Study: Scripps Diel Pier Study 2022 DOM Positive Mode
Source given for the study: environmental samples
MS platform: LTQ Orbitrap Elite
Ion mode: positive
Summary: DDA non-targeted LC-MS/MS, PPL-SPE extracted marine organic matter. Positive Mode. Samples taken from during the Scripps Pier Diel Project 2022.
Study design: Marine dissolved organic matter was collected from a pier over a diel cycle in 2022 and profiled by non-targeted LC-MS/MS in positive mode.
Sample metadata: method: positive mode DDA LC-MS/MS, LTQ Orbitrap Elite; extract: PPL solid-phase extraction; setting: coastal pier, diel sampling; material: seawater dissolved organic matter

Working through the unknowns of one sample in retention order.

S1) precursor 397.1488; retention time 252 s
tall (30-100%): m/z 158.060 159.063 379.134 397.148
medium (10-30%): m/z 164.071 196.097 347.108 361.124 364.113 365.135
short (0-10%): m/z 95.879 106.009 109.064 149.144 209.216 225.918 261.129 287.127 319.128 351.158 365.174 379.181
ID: Ion formula probably C19H25O9+. This ion alone may not settle the call.

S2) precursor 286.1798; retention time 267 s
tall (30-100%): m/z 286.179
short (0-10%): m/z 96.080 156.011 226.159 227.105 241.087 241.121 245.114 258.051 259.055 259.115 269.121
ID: Neutral losses: C2H7N to 241.121, C3H9N to 227.105, C2H4O2 to 226.159. Low-mass fragments fit 96.080 C6H10N+.

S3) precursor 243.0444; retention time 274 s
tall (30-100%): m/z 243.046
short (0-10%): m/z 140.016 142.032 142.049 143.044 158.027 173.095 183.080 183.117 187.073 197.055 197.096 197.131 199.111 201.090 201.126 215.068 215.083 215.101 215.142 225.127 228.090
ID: Low-mass fragments fit 142.049 C6H8NO3+.

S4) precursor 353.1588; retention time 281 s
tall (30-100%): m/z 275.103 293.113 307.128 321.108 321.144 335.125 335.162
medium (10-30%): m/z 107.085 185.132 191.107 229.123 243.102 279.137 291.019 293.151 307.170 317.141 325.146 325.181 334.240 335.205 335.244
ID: Low-mass fragments fit 107.085 C8H11+.

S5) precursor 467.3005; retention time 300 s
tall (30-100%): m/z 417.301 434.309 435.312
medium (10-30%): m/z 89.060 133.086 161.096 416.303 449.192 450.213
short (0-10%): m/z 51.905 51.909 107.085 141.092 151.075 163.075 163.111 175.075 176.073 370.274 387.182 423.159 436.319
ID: Low-mass fragments fit 163.111 C11H15O+, 151.075 C9H11O2+, 107.085 C8H11+, 89.060 C4H9O2+.

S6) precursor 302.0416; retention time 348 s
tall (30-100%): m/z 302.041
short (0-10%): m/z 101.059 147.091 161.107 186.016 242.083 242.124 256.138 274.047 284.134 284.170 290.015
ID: Low-mass fragments fit 101.059 C5H9O2+.

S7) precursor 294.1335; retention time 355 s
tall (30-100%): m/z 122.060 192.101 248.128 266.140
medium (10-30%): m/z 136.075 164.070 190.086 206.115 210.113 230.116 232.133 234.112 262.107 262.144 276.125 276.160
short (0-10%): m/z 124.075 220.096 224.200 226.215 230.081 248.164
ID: Likely formula C15H19NO5 ([M+H]+, ion C15H20NO5+). Estimated probability 0.84.
Peak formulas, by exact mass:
  m/z 122.060 C7H8NO+
  m/z 124.075 C7H10NO+
  m/z 136.075 C8H10NO+
  m/z 164.070 C9H10NO2+
  m/z 190.086 C11H12NO2+
  m/z 192.101 C11H14NO2+
  m/z 220.096 C12H14NO3+ loss of C3H6O2
  m/z 230.081 C13H12NO3+ loss of C2H8O2
  m/z 230.116 C14H16NO2+ loss of CH2O2 + H2O
  m/z 234.112 C13H16NO3+ loss of C2H4O2
  m/z 248.128 C14H18NO3+ loss of CH2O2
  m/z 262.107 C14H16NO4+ loss of CH4O

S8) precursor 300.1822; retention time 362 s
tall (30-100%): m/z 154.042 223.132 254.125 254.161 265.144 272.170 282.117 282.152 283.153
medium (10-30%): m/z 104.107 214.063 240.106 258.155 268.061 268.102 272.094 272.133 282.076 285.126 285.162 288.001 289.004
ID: Neutral losses: H2O + NH3 to 265.144. Low-mass fragments fit 104.107 C5H14NO+. Possible markers: 104.107 (choline).

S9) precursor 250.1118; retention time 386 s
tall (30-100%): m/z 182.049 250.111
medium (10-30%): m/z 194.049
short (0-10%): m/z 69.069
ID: [M+H]+ of C11H15N5S, probably N-(3-methylbut-2-enyl)-2-methylsulfanyl-7H-purin-6-amine, CSc1nc(NCC=C(C)C)c2[nH]cnc2n1. Likely class: Imidazopyrimidines. Estimated probability 0.74.
Chance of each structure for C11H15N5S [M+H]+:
  N-(3-methylbut-2-enyl)-2-methylsulfanyl-7H-purin-6-amine, CSc1nc(NCC=C(C)C)c2[nH]cnc2n1: 74%
  something else: 26%
Peak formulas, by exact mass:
  m/z 182.049 C6H8N5S+ (*Nc1nc(SC)nc2nc[nH]c12)
  m/z 194.049 C7H8N5S+ (*CNc1nc(SC)nc2nc[nH]c12)
  m/z 250.111 precursor

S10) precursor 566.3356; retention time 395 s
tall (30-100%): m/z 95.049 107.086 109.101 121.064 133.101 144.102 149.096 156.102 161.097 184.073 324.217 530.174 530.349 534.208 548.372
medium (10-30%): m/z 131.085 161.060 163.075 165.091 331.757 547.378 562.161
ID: Low-mass fragments fit 165.091 C10H13O2+, 156.102 C8H14NO2+, 149.096 C10H13O+, 144.102 C7H14NO2+, 133.101 C10H13+, 131.085 C10H11+, 121.064 C8H9O+, 109.101 C8H13+, 107.086 C8H11+, 95.049 C6H7O+.

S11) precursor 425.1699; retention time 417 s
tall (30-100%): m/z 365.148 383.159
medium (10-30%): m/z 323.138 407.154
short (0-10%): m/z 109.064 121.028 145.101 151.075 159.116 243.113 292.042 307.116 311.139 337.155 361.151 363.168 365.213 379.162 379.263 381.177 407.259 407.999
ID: Ranked ion formulas (unconfirmed): C19H31NaO7P+ (80% of fragment height). Neutral losses: C2H2O to 383.159, C2H4O2 to 365.148.

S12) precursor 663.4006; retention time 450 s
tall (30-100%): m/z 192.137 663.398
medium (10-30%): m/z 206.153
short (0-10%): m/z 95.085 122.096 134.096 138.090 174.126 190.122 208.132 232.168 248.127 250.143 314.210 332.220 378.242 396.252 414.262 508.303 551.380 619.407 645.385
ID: Ranked ion formulas (unconfirmed): C39H55N2O7+ (97% of fragment height).

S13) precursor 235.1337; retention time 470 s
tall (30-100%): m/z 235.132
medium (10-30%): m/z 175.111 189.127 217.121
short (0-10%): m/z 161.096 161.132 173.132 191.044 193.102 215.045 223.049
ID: Ion formula probably C14H19O3+. This scan alone may not settle the call. Estimated probability 0.78.
Peak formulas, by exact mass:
  m/z 161.096 C11H13O+ loss of C3H6O2
  m/z 161.132 C12H17+ loss of C2H2O3
  m/z 173.132 C13H17+ loss of CH2O3
  m/z 175.111 C12H15O+ loss of C2H4O2
  m/z 189.127 C13H17O+ loss of CH2O2
  m/z 217.121 C14H17O2+ loss of H2O
  m/z 235.132 precursor

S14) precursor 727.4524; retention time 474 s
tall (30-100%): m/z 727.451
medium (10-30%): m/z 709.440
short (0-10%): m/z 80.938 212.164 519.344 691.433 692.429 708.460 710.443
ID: Likely formula C41H62N2O9 ([M+H]+, ion C41H63N2O9+). Estimated probability 0.76.
Peak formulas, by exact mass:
  m/z 212.164 C12H22NO2+
  m/z 519.344 C34H47O4+
  m/z 709.440 C41H61N2O8+ loss of H2O
  m/z 727.451 precursor

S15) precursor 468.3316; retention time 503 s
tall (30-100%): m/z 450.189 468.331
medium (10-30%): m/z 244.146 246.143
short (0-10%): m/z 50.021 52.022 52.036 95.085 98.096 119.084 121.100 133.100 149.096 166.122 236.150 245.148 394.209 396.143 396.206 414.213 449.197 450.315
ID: Ion formula probably C26H46NO6+. The call may need more than this one scan.
